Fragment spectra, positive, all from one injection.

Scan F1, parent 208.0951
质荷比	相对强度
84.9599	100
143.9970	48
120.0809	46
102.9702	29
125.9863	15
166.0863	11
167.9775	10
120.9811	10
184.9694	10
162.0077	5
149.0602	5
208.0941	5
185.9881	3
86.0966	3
Composition C9H15NNaO3+; not identified further. Another ion of the same compound would help confirm this. Much of the strong signal is not assigned to this ion. Elutes at 154 s.

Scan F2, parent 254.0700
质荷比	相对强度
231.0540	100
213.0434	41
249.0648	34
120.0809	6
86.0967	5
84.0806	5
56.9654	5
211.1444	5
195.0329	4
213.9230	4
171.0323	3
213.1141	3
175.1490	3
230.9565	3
Reads as metal adduct ion. Elutes at 158 s.

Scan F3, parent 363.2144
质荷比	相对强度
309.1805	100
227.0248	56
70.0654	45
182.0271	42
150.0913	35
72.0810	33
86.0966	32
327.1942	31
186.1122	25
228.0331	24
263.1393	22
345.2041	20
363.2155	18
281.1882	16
Losses from the precursor: H2O to 345.2041, 2 H2O to 327.1942. By mass alone: 86.0966 C5H12N+, 72.0810 C4H10N+, 70.0654 C4H8N+. Elutes at 159 s.

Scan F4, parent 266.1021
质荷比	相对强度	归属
120.0808	100	C8H10N+ phenylalanine immonium
202.0865	29	C12H12NO2+ loss of CH2O2 + H2O
166.0870	17	C9H12NO2+ from *NC(Cc1ccccc1)C(=O)O
101.0232	17	C4H5O3+ from *C(=O)CCC(=O)O
86.0964	11	C5H12N+
84.0809	10	C5H10N+
220.0976	10	C12H14NO3+ loss of CH2O2
56.9654	5
230.0809	4	C13H12NO3+ loss of 2 H2O
100.0756	4	C5H10NO+
72.0812	4	C4H10N+
97.9910	3
193.1771	2
142.9972	2
[M+H]+ of C13H15NO5, probably N-succinyl-phenylalanine, O=C(O)CCC(=O)NC(Cc1ccccc1)C(=O)O. Elutes at 161 s.
Possible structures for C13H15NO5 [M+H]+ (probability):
- N-succinyl-phenylalanine, O=C(O)CCC(=O)NC(Cc1ccccc1)C(=O)O: 0.73
- other: 0.27

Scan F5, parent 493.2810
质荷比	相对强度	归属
493.2809	100	precursor
86.0966	78	C5H12N+
70.0655	68	C4H8N+
265.0859	49	C17H13O3+
229.1549	36	C11H21N2O3+
155.1180	22	C8H15N2O+
72.0812	21	C4H10N+
251.0714	17	C16H11O3+
229.2019	12	C11H25N4O+
116.0705	11	C5H10NO2+
98.0968	9	C6H12N+
84.0809	8	C5H10N+
215.1396	8	C10H19N2O3+
129.1021	8	C6H13N2O+
[M+H]+ of C28H36N4O4; a weak lead is O=C1C2c3cc(ccc3OC2c2ccc(O)cc2)C2CC(O)=NCCCN1CCCCNCCCN2 or something close to it. A better scan would help confirm this. Elutes at 161 s.
Possible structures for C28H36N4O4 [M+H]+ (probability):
- O=C1C2c3cc(ccc3OC2c2ccc(O)cc2)C2CC(O)=NCCCN1CCCCNCCCN2: 0.30
- O=C1CC2NCCCCNCCCN(CCCN1)C(=O)C1c3cc2ccc3OC1c1ccc(O)cc1: 0.07
- O=C1CC2NCCCNCCCCN(CCCN1)C(=O)C=Cc1ccc(O)c(c1)Oc1ccc2cc1: 0.06
- O=C1CC2NCCCNCCCCN(CCCN1)C(=O)C1c3c(cccc32)OC1c1ccc(O)cc1: 0.05
- other: 0.52

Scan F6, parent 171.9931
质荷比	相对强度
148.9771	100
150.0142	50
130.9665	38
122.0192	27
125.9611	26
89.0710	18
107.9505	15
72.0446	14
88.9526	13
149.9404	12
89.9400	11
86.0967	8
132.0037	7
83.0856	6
Reads as inorganic or metal-containing ion. Elutes at 163 s.

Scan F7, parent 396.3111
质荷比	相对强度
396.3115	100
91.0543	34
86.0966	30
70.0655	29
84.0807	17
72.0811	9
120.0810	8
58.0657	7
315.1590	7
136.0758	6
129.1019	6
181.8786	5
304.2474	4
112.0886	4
Ranked ion formulas (unconfirmed): C23H42NO4+, score 0.83. If C23H42NO4+: fragments: 304.2474 C16H34NO4+, 136.0758 C8H10NO+, 120.0810 C8H10N+, 91.0543 C7H7+, 86.0966 C5H12N+, 84.0807 C5H10N+, 72.0811 C4H10N+, 70.0655 C4H8N+, 58.0657 C3H8N+. Elutes at 165 s.

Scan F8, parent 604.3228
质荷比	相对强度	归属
206.1181	100	C12H16NO2+
150.0911	56	C9H12NO+
520.2800	48	C30H38N3O5+ loss of CH8O4
86.0966	31	C5H12N+
550.2909	30	C31H40N3O6+ loss of 3 H2O
70.0655	30	C4H8N+
180.1019	29	C10H14NO2+
84.0808	11	C5H10N+
275.1755	10	C16H23N2O2+
604.3217	9	precursor
72.0811	8	C4H10N+
136.0755	8	C8H10NO+
162.0917	8	C10H12NO+
230.1139	7	C9H16N3O4+
Ion formula probably C31H46N3O9+. Elutes at 166 s.
Possible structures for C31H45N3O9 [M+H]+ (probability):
- O=C(CCc1ccc(O)cc1)NCCCN(CCCCNCC(=O)C(O)C(O)C(O)CO)C(=O)CCc1ccc(O)cc1 (in silico): 0.14
- other: 0.86

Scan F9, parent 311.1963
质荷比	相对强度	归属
311.1960	100	precursor
107.0492	16	C7H7O+
211.1441	14	C11H19N2O2+
205.1337	14	C12H17N2O+
84.0808	5	C5H10N+
120.0807	5	C8H10N+
91.0542	3	C7H7+
86.0965	3	C5H12N+
126.0912	3	C7H12NO+
55.0548	2	C4H7+
83.0856	2	C6H11+
197.1289	2	C10H17N2O2+
70.0655	2	C4H8N+
250.9679	1
Ion formula probably C16H27N2O4+. Elutes at 167 s.

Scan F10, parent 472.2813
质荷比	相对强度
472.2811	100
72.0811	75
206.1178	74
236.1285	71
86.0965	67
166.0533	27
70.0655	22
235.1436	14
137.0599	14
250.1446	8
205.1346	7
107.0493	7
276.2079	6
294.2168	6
By mass alone: 107.0493 C7H7O+, 86.0965 C5H12N+, 72.0811 C4H10N+, 70.0655 C4H8N+. Ranked ion formulas (unconfirmed): C26H38N3O5+, score 0.43. Elutes at 173 s.

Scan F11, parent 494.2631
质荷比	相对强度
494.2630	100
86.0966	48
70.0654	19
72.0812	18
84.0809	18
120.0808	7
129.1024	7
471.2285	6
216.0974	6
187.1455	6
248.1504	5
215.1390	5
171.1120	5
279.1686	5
By mass alone: 129.1024 C6H13N2O+, 120.0808 C8H10N+, 86.0966 C5H12N+, 84.0809 C5H10N+, 72.0812 C4H10N+, 70.0654 C4H8N+. Elutes at 173 s.

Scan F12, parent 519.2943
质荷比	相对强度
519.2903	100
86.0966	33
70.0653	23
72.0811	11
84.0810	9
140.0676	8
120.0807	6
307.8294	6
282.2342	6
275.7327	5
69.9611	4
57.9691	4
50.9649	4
By mass alone: 120.0807 C8H10N+, 86.0966 C5H12N+, 84.0810 C5H10N+, 72.0811 C4H10N+, 70.0653 C4H8N+. Elutes at 178 s.

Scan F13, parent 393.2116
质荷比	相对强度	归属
86.0965	100	C5H12N+
120.0808	61	C8H10N+
200.1392	57	C9H18N3O2+
192.0336	33
235.1075	32	C12H15N2O3+
183.1131	18	C9H15N2O2+
149.0233	13	C8H5O3+
273.0538	13
150.0269	12
166.0864	11	C9H12NO2+
138.0913	11	C8H12NO+
228.1335	11	C10H18N3O3+
210.0435	11
155.1178	6	C8H15N2O+
[M+H]+ of C19H28N4O5; a weak lead is Leu-Asn-Phe, CC(C)CC(N)C(=O)NC(CC(N)=O)C(=O)NC(Cc1ccccc1)C(=O)O or something close to it. Elutes at 179 s.

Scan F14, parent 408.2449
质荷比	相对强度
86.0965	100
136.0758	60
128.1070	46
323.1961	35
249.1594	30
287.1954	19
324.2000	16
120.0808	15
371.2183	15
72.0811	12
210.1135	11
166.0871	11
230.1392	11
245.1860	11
By mass alone: 166.0871 C9H12NO2+, 136.0758 C8H10NO+, 128.1070 C7H14NO+, 120.0808 C8H10N+, 86.0965 C5H12N+, 72.0811 C4H10N+. Elutes at 179 s.

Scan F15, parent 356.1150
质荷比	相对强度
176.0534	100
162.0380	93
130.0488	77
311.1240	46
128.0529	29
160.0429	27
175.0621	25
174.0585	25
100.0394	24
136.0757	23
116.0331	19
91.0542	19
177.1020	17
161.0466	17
By mass alone: 100.0394 C4H6NO2+, 91.0542 C7H7+. Elutes at 180 s.

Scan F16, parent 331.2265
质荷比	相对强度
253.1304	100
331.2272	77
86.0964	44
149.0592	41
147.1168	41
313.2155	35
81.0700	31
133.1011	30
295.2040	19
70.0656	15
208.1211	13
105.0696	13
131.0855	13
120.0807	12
Losses from the precursor: H2O to 313.2155. By mass alone: 147.1168 C11H15+, 133.1011 C10H13+, 131.0855 C10H11+, 120.0807 C8H10N+, 105.0696 C8H9+, 86.0964 C5H12N+, 81.0700 C6H9+, 70.0656 C4H8N+. Elutes at 181 s.

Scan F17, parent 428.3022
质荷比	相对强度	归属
365.2325	100	C21H33O5+ loss of C2H9NO
86.0966	36
311.1996	35	C21H27O2+
72.0812	21
70.0655	20
347.2209	14	C21H31O4+ loss of C2H11NO2
366.2342	9
120.0809	7
84.0808	6
309.1766	6
110.0713	6
283.1674	6
329.2111	6	C21H29O3+ loss of C2H13NO3
226.2280	5
Ion formula probably C23H42NO6+. Elutes at 181 s.

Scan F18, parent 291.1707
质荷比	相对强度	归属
166.0861	100	C9H12NO2+
126.0914	17	C7H12NO+
84.0808	16	C5H10N+
86.0963	15	C5H12N+
83.0856	8	C6H11+
122.0596	7	C7H8NO+
120.0809	5	C8H10N+
109.0651	5	C7H9O+
219.1358	5
72.0811	4	C4H10N+
123.0803	4	C8H11O+
81.0701	4
69.0699	4
225.1217	4
Ion formula probably C16H23N2O3+. A better scan would help confirm this. Elutes at 183 s.

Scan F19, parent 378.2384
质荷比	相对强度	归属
86.0965	100	C5H12N+
253.1178	48	C12H17N2O4+
185.1648	45	C10H21N2O+
235.1083	34	C12H15N2O3+
72.0810	32	C4H10N+
120.0811	28	C8H10N+
168.1022	22	C9H14NO2+
378.2382	16	precursor
213.1594	16	C11H21N2O2+
323.1954	16	C17H27N2O4+ loss of C3H5N
233.1653	14	C14H21N2O+
70.0654	13	C4H8N+
200.1284	13	C10H18NO3+
126.0914	13	C7H12NO+
[M+H]+ of C20H31N3O4; a weak lead is Leu-Val-Phe, CC(C)CC(N)C(=O)NC(C(=O)NC(Cc1ccccc1)C(=O)O)C(C)C or something close to it. Elutes at 184 s.
Possible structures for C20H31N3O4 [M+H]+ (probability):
- Leu-Val-Phe, CC(C)CC(N)C(=O)NC(C(=O)NC(Cc1ccccc1)C(=O)O)C(C)C: 0.24
- Ile-Val-Phe, CCC(C)C(N)C(=O)NC(C(=O)NC(Cc1ccccc1)C(=O)O)C(C)C: 0.06
- Val-Ile-Phe, CCC(C)C(NC(=O)C(N)C(C)C)C(=O)NC(Cc1ccccc1)C(=O)O: 0.05
- other: 0.65

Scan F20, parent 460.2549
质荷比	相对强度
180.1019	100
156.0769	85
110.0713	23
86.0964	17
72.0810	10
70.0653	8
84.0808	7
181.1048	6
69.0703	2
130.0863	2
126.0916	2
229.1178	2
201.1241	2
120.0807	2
By mass alone: 110.0713 C5H8N3+, 86.0964 C5H12N+, 84.0808 C5H10N+, 72.0810 C4H10N+, 70.0653 C4H8N+. Ranked ion formulas (unconfirmed): C23H34N5O5+, score 0.17. Elutes at 184 s.

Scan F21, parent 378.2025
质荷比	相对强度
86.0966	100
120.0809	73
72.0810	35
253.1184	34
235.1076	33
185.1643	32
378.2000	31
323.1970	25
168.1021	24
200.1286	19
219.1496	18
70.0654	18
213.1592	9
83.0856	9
Ranked ion formulas (unconfirmed): C19H28N3O5+, score 0.53. The first would be C19H27N3O5 as [M+H]+. If C19H28N3O5+: assigned ions: 323.1970 C17H27N2O4+, 253.1184 C12H17N2O4+, 235.1076 C12H15N2O3+, 219.1496 C13H19N2O+, 213.1592 C11H21N2O2+, 200.1286 C10H18NO3+, 185.1643 C10H21N2O+, 168.1021 C9H14NO2+, 120.0809 C8H10N+, 86.0966 C5H12N+, 83.0856 C6H11+, 72.0810 C4H10N+, 70.0654 C4H8N+. Elutes at 184 s.

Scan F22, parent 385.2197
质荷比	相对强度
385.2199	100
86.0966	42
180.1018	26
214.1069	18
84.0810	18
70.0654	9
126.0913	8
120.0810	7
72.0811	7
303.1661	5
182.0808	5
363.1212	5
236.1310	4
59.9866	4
By mass alone: 120.0810 C8H10N+, 86.0966 C5H12N+, 84.0810 C5H10N+, 72.0811 C4H10N+, 70.0654 C4H8N+. Elutes at 186 s.

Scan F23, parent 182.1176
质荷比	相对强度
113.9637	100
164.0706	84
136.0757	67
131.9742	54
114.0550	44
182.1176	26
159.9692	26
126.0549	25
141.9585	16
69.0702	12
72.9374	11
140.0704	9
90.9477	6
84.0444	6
Composition C10H16NO2+; not identified further. Possibly formed in the source. Much of the strong signal is not assigned to this ion. Elutes at 189 s.

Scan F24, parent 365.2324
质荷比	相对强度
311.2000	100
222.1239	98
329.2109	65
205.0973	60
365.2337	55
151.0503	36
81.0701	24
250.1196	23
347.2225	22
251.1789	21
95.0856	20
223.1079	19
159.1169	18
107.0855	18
Losses from the precursor: H2O to 347.2225, 2 H2O to 329.2109, 3 H2O to 311.2000. By mass alone: 159.1169 C12H15+, 107.0855 C8H11+, 95.0856 C7H11+, 81.0701 C6H9+. Elutes at 190 s.

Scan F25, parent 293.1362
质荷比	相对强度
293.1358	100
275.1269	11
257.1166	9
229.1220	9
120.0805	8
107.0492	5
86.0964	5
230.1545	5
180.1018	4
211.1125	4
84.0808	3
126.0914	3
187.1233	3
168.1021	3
Losses from the precursor: H2O to 275.1269. By mass alone: 126.0914 C7H12NO+, 120.0805 C8H10N+, 107.0492 C7H7O+, 86.0964 C5H12N+, 84.0808 C5H10N+. Elutes at 192 s.

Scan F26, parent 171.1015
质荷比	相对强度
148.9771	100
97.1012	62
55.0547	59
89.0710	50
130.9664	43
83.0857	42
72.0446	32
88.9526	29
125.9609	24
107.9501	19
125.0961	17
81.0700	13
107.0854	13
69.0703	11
Composition C9H15O3+; not identified further. A better scan would help confirm this. Much of the strong signal is not assigned to this ion. Elutes at 192 s.

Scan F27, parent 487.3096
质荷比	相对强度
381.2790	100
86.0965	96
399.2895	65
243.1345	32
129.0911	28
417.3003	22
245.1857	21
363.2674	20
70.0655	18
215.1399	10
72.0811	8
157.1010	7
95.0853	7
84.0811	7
By mass alone: 157.1010 C12H13+, 129.0911 C7H13O2+, 95.0853 C7H11+, 86.0965 C5H12N+, 84.0811 C5H10N+, 72.0811 C4H10N+, 70.0655 C4H8N+. Elutes at 193 s.

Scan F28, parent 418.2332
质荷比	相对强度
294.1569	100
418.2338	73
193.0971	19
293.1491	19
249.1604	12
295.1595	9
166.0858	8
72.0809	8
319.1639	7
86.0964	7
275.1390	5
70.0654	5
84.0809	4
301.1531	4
By mass alone: 86.0964 C5H12N+, 72.0809 C4H10N+. Ranked ion formulas (unconfirmed): C22H32N3O5+, score 0.24. Elutes at 194 s.

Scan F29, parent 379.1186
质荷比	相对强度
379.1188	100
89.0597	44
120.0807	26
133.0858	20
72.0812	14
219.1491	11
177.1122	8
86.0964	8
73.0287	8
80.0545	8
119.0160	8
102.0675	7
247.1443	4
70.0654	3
By mass alone: 120.0807 C8H10N+, 89.0597 C4H9O2+, 86.0964 C5H12N+, 73.0287 C3H5O2+, 72.0812 C4H10N+, 70.0654 C4H8N+. Elutes at 194 s.

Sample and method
Source: Rattus norvegicus
Instrument: maXis
Study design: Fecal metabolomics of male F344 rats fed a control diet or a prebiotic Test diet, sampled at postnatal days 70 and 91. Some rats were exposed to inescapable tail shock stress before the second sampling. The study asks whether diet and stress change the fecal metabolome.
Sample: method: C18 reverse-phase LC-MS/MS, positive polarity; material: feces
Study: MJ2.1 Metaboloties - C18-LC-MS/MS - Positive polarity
